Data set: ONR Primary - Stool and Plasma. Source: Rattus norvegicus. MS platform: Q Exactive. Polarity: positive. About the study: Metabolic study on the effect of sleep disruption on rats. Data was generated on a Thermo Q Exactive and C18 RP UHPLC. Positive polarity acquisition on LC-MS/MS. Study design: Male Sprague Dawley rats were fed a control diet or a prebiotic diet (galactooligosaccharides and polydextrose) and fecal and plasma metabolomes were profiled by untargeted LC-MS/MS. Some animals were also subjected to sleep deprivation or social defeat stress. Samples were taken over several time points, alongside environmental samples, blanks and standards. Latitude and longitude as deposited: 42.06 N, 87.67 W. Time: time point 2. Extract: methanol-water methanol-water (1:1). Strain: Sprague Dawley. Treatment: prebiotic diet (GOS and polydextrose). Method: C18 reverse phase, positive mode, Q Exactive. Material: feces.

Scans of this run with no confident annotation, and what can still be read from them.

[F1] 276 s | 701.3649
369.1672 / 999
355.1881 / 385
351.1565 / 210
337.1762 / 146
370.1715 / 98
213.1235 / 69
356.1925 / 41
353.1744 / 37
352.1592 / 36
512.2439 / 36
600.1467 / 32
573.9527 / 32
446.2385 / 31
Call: Ion formula probably C40H54NaO9+.
Peaks:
m/z 351.1565 C20H24NaO4+
m/z 355.1881 C20H28NaO4+
m/z 369.1672 C20H26NaO5+

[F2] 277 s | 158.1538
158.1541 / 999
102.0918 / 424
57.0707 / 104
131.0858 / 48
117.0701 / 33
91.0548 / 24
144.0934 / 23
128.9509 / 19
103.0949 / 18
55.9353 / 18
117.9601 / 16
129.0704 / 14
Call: Ion C9H20NO+, likely [M+H]+ of C9H19NO; structure open. This scan alone may not settle the call.
Peaks:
m/z 57.0707 C4H9+ loss of C5H11NO
m/z 102.0918 C5H12NO+ loss of C4H8
m/z 158.1541 C9H20NO+ precursor

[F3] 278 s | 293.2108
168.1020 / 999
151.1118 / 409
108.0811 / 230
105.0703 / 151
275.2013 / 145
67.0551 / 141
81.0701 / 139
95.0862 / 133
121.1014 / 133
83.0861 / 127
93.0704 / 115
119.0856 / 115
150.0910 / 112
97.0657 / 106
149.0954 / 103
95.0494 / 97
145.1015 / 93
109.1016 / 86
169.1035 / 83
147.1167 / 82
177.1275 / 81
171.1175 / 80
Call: Composition C18H29O3+; not identified further.
Peaks:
m/z 67.0551 C5H7+
m/z 81.0701 C6H9+
m/z 83.0861 C6H11+
m/z 93.0704 C7H9+
m/z 95.0494 C6H7O+ loss of C12H22O2
m/z 95.0862 C7H11+ loss of C11H18O3
m/z 97.0657 C6H9O+ loss of C12H20O2
m/z 105.0703 C8H9+ loss of C10H20O3
m/z 109.1016 C8H13+ loss of C10H16O3
m/z 119.0856 C9H11+ loss of C9H18O3
m/z 121.1014 C9H13+ loss of C9H16O3
m/z 145.1015 C11H13+ loss of C7H16O3
m/z 147.1167 C11H15+ loss of C7H14O3
m/z 151.1118 C10H15O+ loss of C8H14O2
m/z 177.1275 C12H17O+ loss of C6H12O2
m/z 275.2013 C18H27O2+ loss of H2O

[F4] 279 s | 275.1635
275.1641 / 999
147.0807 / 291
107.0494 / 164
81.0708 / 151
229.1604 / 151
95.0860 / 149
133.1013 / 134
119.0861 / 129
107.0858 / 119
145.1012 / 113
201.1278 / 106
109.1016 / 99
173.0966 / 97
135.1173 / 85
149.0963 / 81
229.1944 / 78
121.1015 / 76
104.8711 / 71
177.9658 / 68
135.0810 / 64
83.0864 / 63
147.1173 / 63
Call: Likely Podocarpic acid, CC1(C(=O)O)CCCC2(C)c3cc(O)ccc3CCC12 (C17H22O3, [M+H]+). Class: Prenol lipids.
Peaks:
m/z 81.0708 C6H9+ loss of C11H14O3
m/z 83.0864 C6H11+ loss of C11H12O3
m/z 95.0860 C7H11+ loss of C10H12O3
m/z 107.0494 C7H7O+ hydroxybenzyl
m/z 107.0858 C8H11+ loss of C9H12O3
m/z 109.1016 C8H13+ loss of C9H10O3
m/z 119.0861 C9H11+ loss of C8H12O3
m/z 121.1015 C9H13+ loss of C8H10O3
m/z 133.1013 C10H13+ loss of C7H10O3
m/z 135.0810 C9H11O+ loss of C8H12O2
m/z 135.1173 C10H15+ loss of C7H8O3
m/z 145.1012 C11H13+ loss of C6H10O3
m/z 147.0807 C10H11O+ loss of C7H12O2
m/z 147.1173 C11H15+ loss of C6H8O3
m/z 149.0963 C10H13O+ loss of C7H10O2
m/z 173.0966 C12H13O+ loss of C5H10O2
m/z 201.1278 C14H17O+ loss of C3H6O2
m/z 275.1641 C17H23O3+ precursor
Ranked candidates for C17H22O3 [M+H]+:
Podocarpic acid, CC1(C(=O)O)CCCC2(C)c3cc(O)ccc3CCC12 (71%)
13-Hydroxy-8,11,13-podocarpatrien-18-oic acid, CC1(C(=O)O)CCCC2(C)c3ccc(O)cc3CCC12 (11%)
none of these (18%)

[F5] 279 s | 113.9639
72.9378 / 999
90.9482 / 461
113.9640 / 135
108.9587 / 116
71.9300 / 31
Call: Likely iron adduct ion: FeC2H4NO+.

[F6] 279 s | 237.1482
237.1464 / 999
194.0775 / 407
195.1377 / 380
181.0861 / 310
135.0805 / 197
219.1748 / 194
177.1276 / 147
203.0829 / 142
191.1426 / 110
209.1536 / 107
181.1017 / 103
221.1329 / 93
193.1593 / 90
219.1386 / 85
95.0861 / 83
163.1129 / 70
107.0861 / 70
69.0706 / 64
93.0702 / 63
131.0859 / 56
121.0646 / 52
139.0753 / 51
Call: Precursor loses C2H2O to 195.1377, CH2O2 to 191.1426, C4H8 to 181.0861, C2H4O2 to 177.1276. Small ions: 135.0805 C9H11O+, 131.0859 C10H11+, 107.0861 C8H11+, 95.0861 C7H11+, 93.0702 C7H9+, 69.0706 C5H9+.

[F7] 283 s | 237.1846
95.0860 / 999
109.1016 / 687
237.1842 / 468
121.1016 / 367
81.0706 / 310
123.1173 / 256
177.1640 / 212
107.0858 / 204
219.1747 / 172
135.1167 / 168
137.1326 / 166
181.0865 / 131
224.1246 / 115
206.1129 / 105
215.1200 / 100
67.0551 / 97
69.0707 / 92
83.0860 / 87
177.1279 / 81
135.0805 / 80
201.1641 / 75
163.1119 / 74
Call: Ion C15H25O2+, likely [M+H]+ of C15H24O2; structure open.
Peaks:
m/z 67.0551 C5H7+ loss of C10H18O2
m/z 69.0707 C5H9+ loss of C10H16O2
m/z 81.0706 C6H9+ loss of C9H16O2
m/z 83.0860 C6H11+ loss of C9H14O2
m/z 95.0860 C7H11+ loss of C8H14O2
m/z 107.0858 C8H11+ loss of C7H14O2
m/z 109.1016 C8H13+ loss of C7H12O2
m/z 121.1016 C9H13+ loss of C6H12O2
m/z 123.1173 C9H15+ loss of C6H10O2
m/z 135.0805 C9H11O+ loss of C6H14O
m/z 135.1167 C10H15+ loss of C5H10O2
m/z 137.1326 C10H17+ loss of C5H8O2
m/z 163.1119 C11H15O+ loss of C4H10O
m/z 177.1279 C12H17O+ loss of C3H8O
m/z 177.1640 C13H21+ loss of C2H4O2
m/z 201.1641 C15H21+ loss of 2 H2O
m/z 219.1747 C15H23O+ loss of H2O
m/z 237.1842 C15H25O2+ precursor
Ranked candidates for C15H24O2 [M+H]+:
farnesoic acid, CC(C)=CCCC(C)=CCCC(C)=CC(=O)O (9%)
Sanghuanglin, C=C1CCCC(C)(C)C1CCC(C)=CC(=O)O (5%)
none of these (86%)

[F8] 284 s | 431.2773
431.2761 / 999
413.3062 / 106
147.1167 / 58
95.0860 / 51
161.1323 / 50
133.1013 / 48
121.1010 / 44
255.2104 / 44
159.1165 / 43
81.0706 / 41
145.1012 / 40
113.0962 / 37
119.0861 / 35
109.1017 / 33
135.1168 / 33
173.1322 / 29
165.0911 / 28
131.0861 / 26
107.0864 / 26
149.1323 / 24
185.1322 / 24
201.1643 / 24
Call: Ion C24H40NaO5+, likely [M+Na]+ of C24H40O5; structure open.
Peaks:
m/z 81.0706 C6H9+
m/z 95.0860 C7H11+
m/z 107.0864 C8H11+
m/z 109.1017 C8H13+
m/z 113.0962 C7H13O+
m/z 119.0861 C9H11+
m/z 121.1010 C9H13+
m/z 131.0861 C10H11+
m/z 133.1013 C10H13+
m/z 135.1168 C10H15+
m/z 145.1012 C11H13+
m/z 147.1167 C11H15+
m/z 149.1323 C11H17+
m/z 159.1165 C12H15+
m/z 161.1323 C12H17+
m/z 165.0911 C10H13O2+
m/z 173.1322 C13H17+
m/z 185.1322 C14H17+
m/z 201.1643 C15H21+
m/z 255.2104 C19H27+ loss of C5H13NaO5
m/z 431.2761 C24H40NaO5+ precursor

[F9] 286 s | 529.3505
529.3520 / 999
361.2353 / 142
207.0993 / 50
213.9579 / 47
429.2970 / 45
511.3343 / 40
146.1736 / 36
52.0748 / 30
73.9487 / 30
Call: Ion formula probably C30H50NaO6+.
Peaks:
m/z 207.0993 C10H16NaO3+
m/z 361.2353 C20H34NaO4+ loss of C10H16O2
m/z 429.2970 C25H42NaO4+ loss of C5H8O2
m/z 529.3520 C30H50NaO6+ precursor

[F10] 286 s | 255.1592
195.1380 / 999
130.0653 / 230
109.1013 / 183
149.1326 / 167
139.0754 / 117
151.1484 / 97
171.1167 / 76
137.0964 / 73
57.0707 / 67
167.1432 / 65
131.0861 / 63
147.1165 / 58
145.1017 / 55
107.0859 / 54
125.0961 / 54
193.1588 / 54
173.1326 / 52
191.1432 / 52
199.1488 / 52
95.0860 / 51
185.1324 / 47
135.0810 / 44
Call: Ion C14H23O4+, likely [M+H]+ of C14H22O4; structure open.
Peaks:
m/z 57.0707 C4H9+ loss of C10H14O4
m/z 95.0860 C7H11+ loss of C7H12O4
m/z 107.0859 C8H11+ loss of C6H12O4
m/z 109.1013 C8H13+ loss of C6H10O4
m/z 125.0961 C8H13O+ loss of C6H10O3
m/z 131.0861 C10H11+ loss of C4H12O4
m/z 135.0810 C9H11O+ loss of C5H12O3
m/z 137.0964 C9H13O+ loss of C5H10O3
m/z 139.0754 C8H11O2+ loss of C6H12O2
m/z 145.1017 C11H13+ loss of C3H10O4
m/z 147.1165 C11H15+ loss of C3H8O4
m/z 149.1326 C11H17+ loss of C3H6O4
m/z 151.1484 C11H19+ loss of C3H4O4
m/z 167.1432 C11H19O+ loss of C3H4O3
m/z 171.1167 C13H15+ loss of CH8O4
m/z 173.1326 C13H17+ loss of CH6O4
m/z 191.1432 C13H19O+ loss of CH2O2 + H2O
m/z 193.1588 C13H21O+ loss of CH2O3
m/z 195.1380 C12H19O2+ loss of C2H4O2

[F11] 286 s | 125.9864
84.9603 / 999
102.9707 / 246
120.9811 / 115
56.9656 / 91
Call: Likely calcium adduct ion: CaC3H4NO2+.

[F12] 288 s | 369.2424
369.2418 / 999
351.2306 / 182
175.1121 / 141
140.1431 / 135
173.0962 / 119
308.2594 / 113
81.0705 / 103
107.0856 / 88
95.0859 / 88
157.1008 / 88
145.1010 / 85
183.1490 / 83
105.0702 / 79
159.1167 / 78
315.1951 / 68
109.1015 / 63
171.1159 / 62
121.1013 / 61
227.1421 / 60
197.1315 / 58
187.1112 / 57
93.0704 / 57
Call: Composition C24H33O3+; not identified further. Class: Steroids and steroid derivatives.
Peaks:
m/z 81.0705 C6H9+
m/z 93.0704 C7H9+
m/z 95.0859 C7H11+
m/z 105.0702 C8H9+
m/z 107.0856 C8H11+
m/z 109.1015 C8H13+
m/z 121.1013 C9H13+
m/z 145.1010 C11H13+
m/z 157.1008 C12H13+
m/z 159.1167 C12H15+
m/z 173.0962 C12H13O+ loss of C12H20O2
m/z 175.1121 C12H15O+ loss of C12H18O2
m/z 187.1112 C13H15O+ loss of C11H18O2
m/z 315.1951 C20H27O3+ loss of C4H6
m/z 369.2418 C24H33O3+ precursor

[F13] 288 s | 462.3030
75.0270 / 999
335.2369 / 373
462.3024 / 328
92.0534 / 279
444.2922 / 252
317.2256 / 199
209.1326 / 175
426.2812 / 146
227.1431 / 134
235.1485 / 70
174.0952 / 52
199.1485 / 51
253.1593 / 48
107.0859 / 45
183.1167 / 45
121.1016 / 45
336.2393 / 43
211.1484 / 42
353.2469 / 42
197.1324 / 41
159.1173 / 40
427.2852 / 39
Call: [M+H-H2O]+ of C27H45NO4S; best candidate, uncertain: CSCCNC(=O)CCC(C)C1CCC2C3C(=O)CC4CC(O)CCC4(C)C3CC(O)C12C.
Peaks:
m/z 75.0270 C3H7S+
m/z 92.0534 C3H10NS+
m/z 107.0859 C8H11+
m/z 121.1016 C9H13+
m/z 174.0952 C8H16NOS+
m/z 183.1167 C14H15+
m/z 197.1324 C15H17+
m/z 199.1485 C15H19+
m/z 209.1326 C16H17+
m/z 211.1484 C16H19+
m/z 227.1431 C16H19O+
m/z 235.1485 C18H19+
m/z 253.1593 C18H21O+
m/z 335.2369 C24H31O+ loss of C3H13NO2S
m/z 353.2469 C24H33O2+ loss of C3H11NOS
m/z 444.2922 C27H42NO2S+ loss of H2O
m/z 462.3024 C27H44NO3S+ precursor
Ranked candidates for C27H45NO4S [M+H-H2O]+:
CSCCNC(=O)CCC(C)C1CCC2C3C(=O)CC4CC(O)CCC4(C)C3CC(O)C12C (57%)
none of these (43%)

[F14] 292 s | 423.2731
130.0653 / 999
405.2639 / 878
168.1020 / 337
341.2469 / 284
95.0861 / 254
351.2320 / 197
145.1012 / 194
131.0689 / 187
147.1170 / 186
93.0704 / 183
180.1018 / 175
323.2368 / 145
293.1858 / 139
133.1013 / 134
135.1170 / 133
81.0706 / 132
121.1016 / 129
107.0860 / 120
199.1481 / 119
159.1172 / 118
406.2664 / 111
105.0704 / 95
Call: Ion C24H39O6+, likely [M+H]+ of C24H38O6; structure open. This scan alone may not settle the call.
Peaks:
m/z 81.0706 C6H9+
m/z 93.0704 C7H9+
m/z 95.0861 C7H11+
m/z 105.0704 C8H9+
m/z 107.0860 C8H11+
m/z 121.1016 C9H13+
m/z 133.1013 C10H13+
m/z 135.1170 C10H15+
m/z 145.1012 C11H13+
m/z 147.1170 C11H15+
m/z 159.1172 C12H15+
m/z 199.1481 C15H19+
m/z 323.2368 C23H31O+ loss of CH8O5
m/z 341.2469 C23H33O2+ loss of CH6O4
m/z 351.2320 C24H31O2+ loss of H8O4
m/z 405.2639 C24H37O5+ loss of H2O

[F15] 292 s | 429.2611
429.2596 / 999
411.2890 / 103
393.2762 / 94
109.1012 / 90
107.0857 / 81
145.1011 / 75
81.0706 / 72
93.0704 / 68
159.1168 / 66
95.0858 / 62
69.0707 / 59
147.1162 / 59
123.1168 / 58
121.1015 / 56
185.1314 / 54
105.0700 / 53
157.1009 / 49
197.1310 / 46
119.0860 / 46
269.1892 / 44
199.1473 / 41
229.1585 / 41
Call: Ion C24H38NaO5+, likely [M+Na]+ of C24H38O5; structure open.
Peaks:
m/z 69.0707 C5H9+
m/z 81.0706 C6H9+
m/z 93.0704 C7H9+
m/z 95.0858 C7H11+
m/z 105.0700 C8H9+
m/z 107.0857 C8H11+
m/z 109.1012 C8H13+
m/z 119.0860 C9H11+
m/z 121.1015 C9H13+
m/z 123.1168 C9H15+
m/z 145.1011 C11H13+
m/z 147.1162 C11H15+
m/z 157.1009 C12H13+
m/z 159.1168 C12H15+
m/z 229.1585 C16H21O+
m/z 429.2596 C24H38NaO5+ precursor
